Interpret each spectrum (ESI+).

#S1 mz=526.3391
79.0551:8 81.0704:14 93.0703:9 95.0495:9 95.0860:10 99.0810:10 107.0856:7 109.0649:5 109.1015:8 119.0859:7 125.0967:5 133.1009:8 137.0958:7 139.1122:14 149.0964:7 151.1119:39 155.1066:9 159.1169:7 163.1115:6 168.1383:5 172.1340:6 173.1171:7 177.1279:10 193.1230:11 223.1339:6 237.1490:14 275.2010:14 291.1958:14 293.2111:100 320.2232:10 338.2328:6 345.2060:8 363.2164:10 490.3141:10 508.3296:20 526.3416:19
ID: Mass differences fit H2O to 508.3296. Low-mass fragments fit 172.1340 C9H18NO2+, 159.1169 C12H15+, 155.1066 C9H15O2+, 151.1119 C10H15O+, 149.0964 C10H13O+, 139.1122 C9H15O+, 125.0967 C8H13O+, 119.0859 C9H11+, 109.1015 C8H13+, 109.0649 C7H9O+, 107.0856 C8H11+, 99.0810 C6H11O+, 95.0860 C7H11+, 95.0495 C6H7O+, 93.0703 C7H9+, 81.0704 C6H9+. Observed at 5.4 min.

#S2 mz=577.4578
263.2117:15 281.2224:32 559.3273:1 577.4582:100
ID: Ranked ion formulas (unconfirmed): C34H61N2O5+ (95% of fragment height). If C34H61N2O5+: peaks explained: 281.2224 C16H29N2O2+, 263.2117 C16H27N2O+. Observed at 5.5 min.

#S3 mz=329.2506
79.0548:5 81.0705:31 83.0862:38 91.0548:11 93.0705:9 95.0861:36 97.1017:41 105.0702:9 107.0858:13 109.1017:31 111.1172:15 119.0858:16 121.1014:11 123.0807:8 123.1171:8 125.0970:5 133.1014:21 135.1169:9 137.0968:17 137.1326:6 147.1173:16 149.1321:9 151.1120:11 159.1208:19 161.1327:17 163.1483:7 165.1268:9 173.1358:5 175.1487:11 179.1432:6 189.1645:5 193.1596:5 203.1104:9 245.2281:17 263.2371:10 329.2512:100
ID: Low-mass fragments fit 137.1326 C10H17+, 125.0970 C8H13O+, 123.1171 C9H15+, 123.0807 C8H11O+, 119.0858 C9H11+, 111.1172 C8H15+, 109.1017 C8H13+, 107.0858 C8H11+, 105.0702 C8H9+, 97.1017 C7H13+, 95.0861 C7H11+, 93.0705 C7H9+, 91.0548 C7H7+, 83.0862 C6H11+, 81.0705 C6H9+, 79.0548 C6H7+. Often a marker: 91.0548 (benzyl or tropylium); isomers are possible. Ranked ion formulas (unconfirmed): C19H37O2S+ (95% of fragment height). Observed at 6.7 min.

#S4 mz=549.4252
79.0551:1[C6H7+] 81.0708:3[C6H9+] 83.0861:2[C6H11+] 91.0549:2[C7H7+] 93.0705:2[C7H9+] 95.0860:2[C7H11+] 97.0648:1 97.1020:1[C7H13+] 99.0811:1[C6H11O+] 107.0862:1[C8H11+] 109.1017:2[C8H13+] 119.0855:1[C9H11+] 121.0655:1[C8H9O+] 121.1014:1 125.0964:2[C8H13O+] 131.0858:1[C10H11+] 133.1013:1 135.1173:1[C10H15+] 151.1121:1 161.1329:1[C12H17+] 165.1270:1[C11H17O+] 207.1855:3[C13H23N2+] 221.2014:3[C14H25N2+] 235.1805:14[C14H23N2O+] 235.2025:1[C11H27N2O3+] 253.1912:25[C14H25N2O2+] 263.2130:1[C16H27N2O+] 277.2190:1 281.2223:2[C16H29N2O2+] 291.2076:2[C17H27N2O2+] 300.1198:1 309.2581:1 495.2949:2 531.2966:2 531.4208:4 549.4276:100[precursor]
ID: Tentative composition C32H57N2O5+. Observed at 5.4 min.

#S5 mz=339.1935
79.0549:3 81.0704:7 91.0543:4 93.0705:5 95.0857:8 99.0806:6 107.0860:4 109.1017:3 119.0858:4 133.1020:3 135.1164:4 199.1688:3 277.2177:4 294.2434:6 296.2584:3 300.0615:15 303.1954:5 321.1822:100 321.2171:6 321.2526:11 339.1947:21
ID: Ion C20H28NaO3+, likely [M+Na]+ of C20H28O3; structure open. Observed at 5.9 min.

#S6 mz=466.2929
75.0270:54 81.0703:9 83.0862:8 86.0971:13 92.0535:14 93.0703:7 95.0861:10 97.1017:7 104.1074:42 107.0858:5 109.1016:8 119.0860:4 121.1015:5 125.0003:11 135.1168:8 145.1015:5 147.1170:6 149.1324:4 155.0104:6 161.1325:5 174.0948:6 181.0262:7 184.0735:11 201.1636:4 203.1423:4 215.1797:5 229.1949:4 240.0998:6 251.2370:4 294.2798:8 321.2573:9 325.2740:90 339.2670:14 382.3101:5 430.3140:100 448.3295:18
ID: Ion formula C22H45NO7P+; adduct and structure open. Observed at 5.9 min.

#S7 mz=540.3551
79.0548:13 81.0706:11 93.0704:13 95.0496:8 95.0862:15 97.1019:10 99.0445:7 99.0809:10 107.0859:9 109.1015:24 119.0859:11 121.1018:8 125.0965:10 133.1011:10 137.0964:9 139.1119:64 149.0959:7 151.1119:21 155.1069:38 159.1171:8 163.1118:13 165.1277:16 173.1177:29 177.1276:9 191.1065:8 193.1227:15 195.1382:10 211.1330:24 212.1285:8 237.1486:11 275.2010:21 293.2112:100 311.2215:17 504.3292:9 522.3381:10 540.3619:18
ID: Low-mass fragments fit 173.1177 C9H17O3+, 165.1277 C11H17O+, 163.1118 C11H15O+, 159.1171 C12H15+, 155.1069 C9H15O2+, 151.1119 C10H15O+, 139.1119 C9H15O+, 137.0964 C9H13O+, 125.0965 C8H13O+, 119.0859 C9H11+, 109.1015 C8H13+, 107.0859 C8H11+, 99.0809 C6H11O+, 99.0445 C5H7O2+, 97.1019 C7H13+, 95.0862 C7H11+, 95.0496 C6H7O+, 93.0704 C7H9+, 81.0706 C6H9+, 79.0548 C6H7+. Observed at 5.4 min.

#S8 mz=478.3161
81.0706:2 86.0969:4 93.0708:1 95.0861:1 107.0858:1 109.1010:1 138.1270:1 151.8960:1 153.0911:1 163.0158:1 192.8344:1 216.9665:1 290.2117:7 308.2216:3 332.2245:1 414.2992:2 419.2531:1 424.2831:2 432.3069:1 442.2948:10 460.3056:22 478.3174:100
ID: Low-mass fragments fit 95.0861 C7H11+, 86.0969 C5H12N+, 81.0706 C6H9+. Often a marker: 86.0969 (leucine or isoleucine immonium); isomers are possible. Observed at 6.0 min.

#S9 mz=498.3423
81.0704:6[C6H9+] 83.0862:5[C6H11+] 93.0704:6[C7H9+] 95.0862:9[C7H11+] 99.0810:9[C6H11O+] 107.0859:5[C8H11+] 109.1015:20[C8H13+] 119.0858:9[C9H11+] 121.1013:5 125.0963:6[C8H13O+] 137.0963:9[C9H13O+] 139.1118:47[C9H15O+] 147.1173:5[C11H15+] 149.0965:5[C10H13O+] 151.1116:18[C10H15O+] 154.1223:4 155.1067:42[C9H15O2+] 159.1169:7[C12H15+] 163.1122:6[C11H15O+] 165.1272:20[C11H17O+] 170.1174:18[C9H16NO2+] 172.1333:6[C9H18NO2+] 173.1175:32[C9H17O3+] 177.1277:8[C12H17O+] 193.1223:8[C12H17O2+] 195.1384:9[C12H19O2+] 211.1338:14[C12H19O3+] 275.2007:18[C18H27O2+] 290.2118:4[C18H28NO2+] 293.2111:100[C18H29O3+] 308.2222:23[C18H30NO3+] 311.2216:34[C18H31O4+] 326.2329:27[C18H32NO4+] 462.3236:5[C27H44NO5+ (2 H2O lost)] 480.3383:12 498.3470:13[precursor]
ID: Tentative composition C27H48NO7+. Observed at 5.7 min.

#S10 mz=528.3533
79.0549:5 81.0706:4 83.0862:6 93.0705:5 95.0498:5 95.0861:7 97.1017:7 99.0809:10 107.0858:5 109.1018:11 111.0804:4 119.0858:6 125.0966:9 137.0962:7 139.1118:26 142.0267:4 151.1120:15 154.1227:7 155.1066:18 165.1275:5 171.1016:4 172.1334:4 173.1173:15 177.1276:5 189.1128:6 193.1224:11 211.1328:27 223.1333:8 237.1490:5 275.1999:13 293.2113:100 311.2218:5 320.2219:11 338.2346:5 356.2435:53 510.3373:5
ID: Ranked ion formulas (unconfirmed): C28H50NO8+ (95% of fragment height). If C28H50NO8+: fragment formulas: 356.2435 C19H34NO5+, 338.2346 C19H32NO4+, 320.2219 C19H30NO3+, 311.2218 C18H31O4+, 293.2113 C18H29O3+, 237.1490 C14H21O3+, 223.1333 C13H19O3+, 211.1328 C12H19O3+, 193.1224 C12H17O2+, 189.1128 C9H17O4+, 177.1276 C12H17O+, 173.1173 C9H17O3+, 171.1016 C9H15O3+, 165.1275 C11H17O+, 155.1066 C9H15O2+, 154.1227 C9H16NO+, 151.1120 C10H15O+, 139.1118 C9H15O+, 137.0962 C9H13O+, 125.0966 C8H13O+, 119.0858 C9H11+, 109.1018 C8H13+, 107.0858 C8H11+, 99.0809 C6H11O+, 97.1017 C7H13+, 95.0861 C7H11+, 95.0498 C6H7O+, 93.0705 C7H9+, 83.0862 C6H11+, 79.0549 C6H7+. Observed at 5.6 min.

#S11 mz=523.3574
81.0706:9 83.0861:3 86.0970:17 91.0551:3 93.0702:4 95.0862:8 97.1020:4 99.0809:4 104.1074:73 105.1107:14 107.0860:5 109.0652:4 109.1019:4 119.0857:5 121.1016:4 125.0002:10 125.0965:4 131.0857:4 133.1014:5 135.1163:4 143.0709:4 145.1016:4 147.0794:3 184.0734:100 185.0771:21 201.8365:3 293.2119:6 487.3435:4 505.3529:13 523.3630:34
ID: Tentative composition C26H53NO7P+. Class: Glycerophospholipids. What was isolated is the M+1 isotope of that ion. Observed at 6.2 min.

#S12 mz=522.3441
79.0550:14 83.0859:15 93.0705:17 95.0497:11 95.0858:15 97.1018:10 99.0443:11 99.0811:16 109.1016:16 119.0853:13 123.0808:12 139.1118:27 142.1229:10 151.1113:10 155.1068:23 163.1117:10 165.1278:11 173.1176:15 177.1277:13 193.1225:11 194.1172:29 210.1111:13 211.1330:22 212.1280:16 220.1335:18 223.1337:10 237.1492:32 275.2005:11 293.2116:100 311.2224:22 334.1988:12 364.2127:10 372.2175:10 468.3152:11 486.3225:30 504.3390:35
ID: Mass differences fit 3 H2O to 468.3152. Low-mass fragments fit 173.1176 C9H17O3+, 165.1278 C11H17O+, 155.1068 C9H15O2+, 142.1229 C8H16NO+, 139.1118 C9H15O+, 123.0808 C8H11O+, 119.0853 C9H11+, 109.1016 C8H13+, 99.0811 C6H11O+, 99.0443 C5H7O2+, 97.1018 C7H13+, 95.0858 C7H11+, 95.0497 C6H7O+, 93.0705 C7H9+, 83.0859 C6H11+. Observed at 5.4 min.

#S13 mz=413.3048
81.0704:15[C6H9+] 83.0864:6[C6H11+] 93.0708:6[C7H9+] 95.0859:20[C7H11+] 97.0655:4[C6H9O+] 97.1020:7[C7H13+] 105.0703:6[C8H9+] 107.0863:8[C8H11+] 109.1014:17[C8H13+] 119.0858:9[C9H11+] 121.1014:14 123.1174:6[C9H15+] 133.1017:8 135.1171:20[C10H15+] 145.1018:6[C11H13+] 147.1173:10[C11H15+] 149.1327:10[C11H17+] 159.1170:5[C12H15+] 161.0964:8[C11H13O+] 161.1325:13[C12H17+] 163.1124:6[C11H15O+] 163.1483:5[C12H19+] 173.0969:6[C12H13O+] 175.1124:7[C12H15O+] 175.1489:8[C13H19+] 187.1484:5[C14H19+] 189.1648:6[C14H21+] 203.1801:6[C15H23+] 215.1796:9[C16H23+] 255.2127:7 257.2268:5[C19H29+] 277.2160:29 367.2981:14 395.2931:11 395.3688:5 413.3065:100[precursor]
ID: Ion C27H41O3+, likely [M+H]+ of C27H40O3; structure open. Class: Steroids and steroid derivatives. Observed at 6.9 min.
Possible structures for C27H40O3 [M+H]+ (probability): CC(CCCC(C)C1CCC2C3C=CC4=CC(=O)CCC4(C)C3CCC12C)C(=O)O (in silico) 0.15; COC(=O)CCCCC(C)C1CCC2C3C=CC4=CC(=O)CCC4(C)C3CCC12C 0.04; none of these 0.81

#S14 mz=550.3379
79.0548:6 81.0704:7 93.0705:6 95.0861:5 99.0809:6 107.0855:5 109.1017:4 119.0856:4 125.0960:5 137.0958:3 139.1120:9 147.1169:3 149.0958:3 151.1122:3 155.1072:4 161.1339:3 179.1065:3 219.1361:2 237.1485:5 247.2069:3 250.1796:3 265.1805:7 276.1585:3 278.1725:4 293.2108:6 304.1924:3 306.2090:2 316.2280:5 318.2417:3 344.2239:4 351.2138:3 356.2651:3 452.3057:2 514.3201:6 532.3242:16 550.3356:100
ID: Low-mass fragments fit 155.1072 C9H15O2+, 151.1122 C10H15O+, 147.1169 C11H15+, 139.1120 C9H15O+, 125.0960 C8H13O+, 119.0856 C9H11+, 109.1017 C8H13+, 107.0855 C8H11+, 99.0809 C6H11O+, 95.0861 C7H11+, 93.0705 C7H9+, 81.0704 C6H9+, 79.0548 C6H7+. Observed at 5.6 min.

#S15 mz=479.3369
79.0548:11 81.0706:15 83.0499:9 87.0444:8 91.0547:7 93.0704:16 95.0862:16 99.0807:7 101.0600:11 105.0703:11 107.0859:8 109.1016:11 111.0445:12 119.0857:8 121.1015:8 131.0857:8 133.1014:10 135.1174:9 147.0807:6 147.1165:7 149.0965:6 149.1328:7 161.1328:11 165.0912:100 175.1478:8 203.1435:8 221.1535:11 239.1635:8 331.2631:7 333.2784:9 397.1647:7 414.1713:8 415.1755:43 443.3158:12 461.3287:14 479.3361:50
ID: Mass differences fit H2O to 461.3287. Low-mass fragments fit 161.1328 C12H17+, 149.1328 C11H17+, 149.0965 C10H13O+, 135.1174 C10H15+, 131.0857 C10H11+, 119.0857 C9H11+, 111.0445 C6H7O2+, 109.1016 C8H13+, 107.0859 C8H11+, 105.0703 C8H9+, 101.0600 C5H9O2+, 99.0807 C6H11O+, 95.0862 C7H11+, 93.0704 C7H9+, 91.0547 C7H7+, 87.0444 C4H7O2+, 83.0499 C5H7O+, 81.0706 C6H9+, 79.0548 C6H7+. Observed at 6.7 min.

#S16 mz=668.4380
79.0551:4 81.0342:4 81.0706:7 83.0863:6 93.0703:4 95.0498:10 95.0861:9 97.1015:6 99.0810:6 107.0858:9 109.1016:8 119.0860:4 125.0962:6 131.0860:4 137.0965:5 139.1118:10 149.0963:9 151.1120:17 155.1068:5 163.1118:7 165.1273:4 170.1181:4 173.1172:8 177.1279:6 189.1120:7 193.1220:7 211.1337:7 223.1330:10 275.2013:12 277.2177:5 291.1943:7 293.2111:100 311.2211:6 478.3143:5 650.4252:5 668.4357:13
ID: Low-mass fragments fit 163.1118 C11H15O+, 151.1120 C10H15O+, 149.0963 C10H13O+, 139.1118 C9H15O+, 125.0962 C8H13O+, 109.1016 C8H13+, 107.0858 C8H11+, 99.0810 C6H11O+, 97.1015 C7H13+, 95.0861 C7H11+, 95.0498 C6H7O+, 83.0863 C6H11+, 81.0706 C6H9+. Observed at 5.8 min.

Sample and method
Organism or sample type: Mus musculus
Instrument: Q Exactive
Sample: treatment: iron-supplemented diet (0.6% Fe); method: C18 reverse phase, ESI positive, Q Exactive, microflow; extract: methanol-water (4:1); material: feces; time: day 75; diet phase: returned to normal diet; health: healthy
Title: 09182020 Mouse diet study microflow
MassIVE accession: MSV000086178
